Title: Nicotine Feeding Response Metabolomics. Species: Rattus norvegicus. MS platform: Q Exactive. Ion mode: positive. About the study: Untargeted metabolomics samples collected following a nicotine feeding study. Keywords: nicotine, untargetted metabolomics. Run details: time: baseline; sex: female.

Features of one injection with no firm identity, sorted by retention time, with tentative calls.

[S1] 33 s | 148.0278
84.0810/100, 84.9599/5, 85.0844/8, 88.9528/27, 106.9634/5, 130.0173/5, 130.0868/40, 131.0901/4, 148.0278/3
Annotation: No confident formula. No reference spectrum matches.

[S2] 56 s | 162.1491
57.0704/1 "C4H9+", 60.0813/7 "C3H10N+", 70.0656/4 "C4H8N+ loss of C4H12O2", 84.9599/7, 85.0286/2, 86.0602/1 "C4H8NO+ loss of C4H12O", 88.0759/11 "C4H10NO+ loss of C4H10O", 100.1122/1 "C6H14N+ loss of C2H6O2", 102.0915/7 "C5H12NO+ loss of C3H8O", 102.9705/2, 103.0392/7, 106.0865/5 "C4H12NO2+ loss of C4H8", 116.9665/1, 118.1229/1 "C6H16NO+ loss of C2H4O", 139.9826/2, 144.1388/14 "C8H18NO+ loss of H2O", 145.1421/2, 162.1491/100 "precursor"
Annotation: Likely formula C8H19NO2 ([M+H]+, ion C8H20NO2+). Estimated probability 0.83.
Chance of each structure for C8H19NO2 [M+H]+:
- 2-[butyl(2-hydroxyethyl)amino]ethanol, CCCCN(CCO)CCO (43%)
- other (57%)

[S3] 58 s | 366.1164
74.9804/7, 84.9062/7, 113.0258/6, 132.1026/12 "C6H14NO2+", 140.0689/7 "C5H11NNaO2+", 143.0321/18 "C4H8NaO4+", 144.0681/7, 172.9448/7, 176.0663/14, 191.2469/7, 204.0640/9 "C9H11NNaO3+", 221.2783/7, 246.0742/24 "C11H13NNaO4+", 249.8087/7, 273.8115/7, 286.1067/12 "C14H17NNaO4+ loss of CH4O4", 297.1836/7, 366.1163/100 "precursor"
Annotation: [M+Na]+ of C15H21NO8; probably N-Fructosyl tyrosine, O=C(O)C(Cc1ccc(O)cc1)NCC1(O)OC(CO)C(O)C1O or a near isomer. Another ion of the same compound would help confirm this. Estimated probability 0.78.

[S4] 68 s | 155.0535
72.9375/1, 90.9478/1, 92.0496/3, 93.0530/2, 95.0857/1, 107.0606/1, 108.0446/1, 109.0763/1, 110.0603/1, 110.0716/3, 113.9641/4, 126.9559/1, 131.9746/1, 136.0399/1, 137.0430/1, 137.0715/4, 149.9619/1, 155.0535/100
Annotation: The ion is C7H8NO3+. The selected precursor is its M+1 isotope peak.

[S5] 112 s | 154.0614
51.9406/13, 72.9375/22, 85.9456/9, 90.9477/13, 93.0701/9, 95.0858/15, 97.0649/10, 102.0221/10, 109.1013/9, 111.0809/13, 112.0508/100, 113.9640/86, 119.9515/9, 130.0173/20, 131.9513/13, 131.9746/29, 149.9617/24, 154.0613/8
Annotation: Best ion formula, uncertain: C6H8N3O2+. The call may need more than this one scan. Some main peaks are unassigned, so the spectrum may be mixed.

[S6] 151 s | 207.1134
58.0657/3, 60.0813/3, 84.9599/37, 102.9704/6, 120.0812/4, 125.9867/10, 133.0529/5, 134.0605/12 "C8H8NO+ loss of C3H7NO", 143.9973/20, 149.0601/6 "C9H9O2+ loss of C2H6N2", 162.0916/19 "C10H12NO+ loss of CH3NO", 167.0130/3, 175.0631/5, 184.9698/5, 190.0868/100 "C11H12NO2+ loss of NH3", 191.0902/11
Annotation: Best ion formula, uncertain: C11H15N2O2+. The call may need more than this one scan. Estimated probability 0.84.

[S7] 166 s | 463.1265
50.9671/4, 71.9034/5, 77.9756/4, 79.9394/4, 103.9458/5, 143.0320/69 "C4H8NaO4+", 146.0694/14 "C6H9N3Na+", 148.0848/5 "C6H11N3Na+", 154.9532/5 "C2N2NaO3S+", 249.0613/14, 278.1002/12, 343.0838/42, 357.8432/6, 463.1264/100 "precursor"
Annotation: Tentatively Cc1cc(C)nc(NS(=O)(=O)c2ccc(NC3OC(CO)C(O)C(O)C3O)cc2)n1 (C18H24N4O7S, [M+Na]+). Another ion of the same compound would help confirm this. Estimated probability 0.68.

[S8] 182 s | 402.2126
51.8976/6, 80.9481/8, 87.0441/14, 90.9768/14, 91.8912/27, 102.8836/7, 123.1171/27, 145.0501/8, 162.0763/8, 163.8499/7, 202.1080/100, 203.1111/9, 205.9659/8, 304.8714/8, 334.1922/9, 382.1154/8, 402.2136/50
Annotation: Small ions: 123.1171 C9H15+, 87.0441 C4H7O2+. Ranked ion formulas (unconfirmed): C19H32NO8+ 0.25. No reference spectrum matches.
